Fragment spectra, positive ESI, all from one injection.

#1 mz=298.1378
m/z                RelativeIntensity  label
122.058            23                 C5H9NNaO+
150.089            35                 C7H13NNaO+
164.105            27                 C8H15NNaO+
180.087            22                 C6H14NO5+
193.095            100                C8H14N2NaO2+
212.077            26
217.123            7
222.134            42                 C9H20NO5+
237.121            33                 C10H18N2NaO3+
245.118            9
252.123            7
254.124            40
263.128            19
281.139            16
Result: Ion C11H21N3NaO5+, likely [M+Na]+ of C11H21N3O5; structure open. This ion alone may not settle the call. Observed at 4.9 min.

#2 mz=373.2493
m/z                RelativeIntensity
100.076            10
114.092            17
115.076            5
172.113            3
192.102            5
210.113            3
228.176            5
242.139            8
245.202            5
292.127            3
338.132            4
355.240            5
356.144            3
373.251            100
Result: Low-mass fragments fit 172.113 C12H14N+, 115.076 C6H11O2+, 114.092 C6H12NO+, 100.076 C5H10NO+. Formula: undetermined. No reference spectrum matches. Observed at 4.9 min.

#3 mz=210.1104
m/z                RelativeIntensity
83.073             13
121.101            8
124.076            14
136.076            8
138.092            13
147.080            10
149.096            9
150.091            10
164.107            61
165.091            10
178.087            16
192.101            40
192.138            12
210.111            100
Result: Low-mass fragments fit 138.092 C8H12NO+, 136.076 C8H10NO+, 121.101 C9H13+. Formula: undetermined. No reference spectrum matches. Observed at 5.0 min.

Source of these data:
Source given for the study: environmental samples
Mass spectrometer: Q Exactive
Run details: extract: PPL solid-phase extraction, methanol eluate; material: seawater dissolved organic matter extract; setting: dark incubation experiment
Title: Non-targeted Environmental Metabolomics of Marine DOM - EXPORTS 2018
